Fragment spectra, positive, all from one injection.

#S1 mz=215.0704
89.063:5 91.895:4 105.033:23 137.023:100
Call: Tentatively 2,4-Dihydroxybenzophenone, O=C(c1ccccc1)c1ccc(O)cc1O or a related isomer (C13H10O3, [M+H]+). Retention 11.1 min.
Structure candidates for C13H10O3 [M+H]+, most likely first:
  2,4-Dihydroxybenzophenone, O=C(c1ccccc1)c1ccc(O)cc1O: 0.41
  something else: 0.59
Peak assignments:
  105.033: C7H5O+
  137.023: C7H5O3+ loss of C6H6

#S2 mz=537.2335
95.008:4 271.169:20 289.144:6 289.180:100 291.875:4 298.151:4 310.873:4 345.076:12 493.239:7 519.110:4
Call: Tentative composition C27H37O11+. Retention 11.2 min.
Peak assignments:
  271.169: C18H23O2+
  289.180: C18H25O3+

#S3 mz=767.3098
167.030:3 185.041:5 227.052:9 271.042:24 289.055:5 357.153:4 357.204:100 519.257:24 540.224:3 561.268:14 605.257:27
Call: C35H52NaO17+; most likely C35H52O17 as [M+Na]+. No structure assigned. Retention 11.3 min.

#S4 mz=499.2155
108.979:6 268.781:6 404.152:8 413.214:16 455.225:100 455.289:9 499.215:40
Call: Composition C22H36NaO11+; not identified further. This scan alone may not settle the call. Retention 12.0 min.

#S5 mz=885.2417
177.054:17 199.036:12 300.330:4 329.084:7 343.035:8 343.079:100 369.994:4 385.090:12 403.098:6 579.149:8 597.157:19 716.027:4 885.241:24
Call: Composition C40H46NaO21+; not identified further. Retention 12.4 min.

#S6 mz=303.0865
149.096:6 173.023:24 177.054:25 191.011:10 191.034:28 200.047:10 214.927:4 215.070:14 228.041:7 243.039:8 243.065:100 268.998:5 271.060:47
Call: C16H15O6+; most likely C16H14O6 as [M+H]+. No structure assigned. Retention 12.7 min.
Peak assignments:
  177.054: C10H9O3+
  191.034: C10H7O4+
  215.070: C13H11O3+ loss of C3H4O3
  243.065: C14H11O4+ loss of C2H4O2
  271.060: C15H11O5+ loss of CH4O

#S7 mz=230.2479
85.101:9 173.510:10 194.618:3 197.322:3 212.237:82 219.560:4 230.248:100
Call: C14H32NO+; most likely C14H31NO as [M+H]+. No structure assigned. This scan alone may not settle the call. Retention 13.0 min.
Structure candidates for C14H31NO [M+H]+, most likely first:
  14-aminotetradecan-1-ol, NCCCCCCCCCCCCCCO: 0.24
  1-(dimethylamino)dodecan-2-ol, CCCCCCCCCCC(O)CN(C)C: 0.05
  12-(dimethylamino)dodecan-6-ol, CCCCCC(O)CCCCCCN(C)C: 0.04
  something else: 0.67
Peak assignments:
  85.101: C6H13+
  212.237: C14H30N+ loss of H2O
  230.248: precursor

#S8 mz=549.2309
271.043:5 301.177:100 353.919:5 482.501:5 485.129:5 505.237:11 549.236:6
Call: Tentative composition C26H38NaO11+. Retention 13.0 min.

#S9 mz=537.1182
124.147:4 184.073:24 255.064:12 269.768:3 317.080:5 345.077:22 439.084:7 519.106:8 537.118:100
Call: Candidate ion formulas, none certain: C26H26NaO9S+, score 0.71. Top candidate: [M+Na]+ of C26H26O9S. Under C26H26NaO9S+: assigned ions: 519.106 C26H24NaO8S+, 439.084 C23H19O7S+, 345.077 C16H18NaO5S+. Losses from the precursor: H2O to 519.106. Retention 13.2 min.

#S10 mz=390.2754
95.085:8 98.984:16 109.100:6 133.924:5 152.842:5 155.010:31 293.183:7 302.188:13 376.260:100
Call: Composition C22H36N3O3+; not identified further. This scan alone may not settle the call. Retention 14.7 min.

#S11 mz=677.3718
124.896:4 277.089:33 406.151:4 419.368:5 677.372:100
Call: Tentative composition C31H58NaO14+. Retention 14.9 min.
Peak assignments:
  277.089: C9H18NaO8+
  677.372: precursor

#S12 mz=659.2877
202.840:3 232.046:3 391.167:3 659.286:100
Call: Tentatively CC(C)(C)c1ccc(OP2(=O)OCC3(CO2)COP(=O)(Oc2ccc(C(C)(C)C)cc2C(C)(C)C)OC3)c(C(C)(C)C)c1 (C33H50O8P2, [M+Na]+). This ion alone may not settle the call. Retention 16.1 min.
Peak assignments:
  391.167: C21H28O5P+
  659.286: precursor

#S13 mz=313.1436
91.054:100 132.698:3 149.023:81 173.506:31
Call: Likely Benzyl butyl phthalate, CCCCOC(=O)c1ccccc1C(=O)OCc1ccccc1 or a close isomer (C19H20O4, [M+H]+). Likely class: Benzene and substituted derivatives. Retention 16.2 min.
Structure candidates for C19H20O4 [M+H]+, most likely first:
  Benzyl butyl phthalate, CCCCOC(=O)c1ccccc1C(=O)OCc1ccccc1: 0.86
  something else: 0.14
Peak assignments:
  91.054: C7H7+
  149.023: C8H5O3+

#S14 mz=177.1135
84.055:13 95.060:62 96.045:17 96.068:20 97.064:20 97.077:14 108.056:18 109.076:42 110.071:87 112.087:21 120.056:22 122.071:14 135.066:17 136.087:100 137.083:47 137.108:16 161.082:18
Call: Tentative composition C9H13N4+. Retention 16.6 min.
Peak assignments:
  84.055: C3H6N3+ loss of C6H7N
  95.060: C5H7N2+ loss of C4H6N2
  97.077: C5H9N2+ loss of C4H4N2
  108.056: C5H6N3+ loss of C4H7N
  109.076: C6H9N2+ loss of C3H4N2
  110.071: C5H8N3+ loss of C4H5N
  112.087: C5H10N3+ loss of C4H3N
  120.056: C6H6N3+ loss of C3H7N
  122.071: C6H8N3+ loss of C3H5N
  135.066: C6H7N4+ loss of C3H6
  137.083: C6H9N4+ loss of C3H4
  137.108: C8H13N2+ loss of CN2
  161.082: C8H9N4+ loss of CH4

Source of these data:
Sample origin: Sorghum bicolor
Mass spectrometer: Orbitrap Fusion
Strain: accession PI29
Method: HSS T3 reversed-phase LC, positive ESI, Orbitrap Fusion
Material: root
Project: Sorghum Root Metabolomics
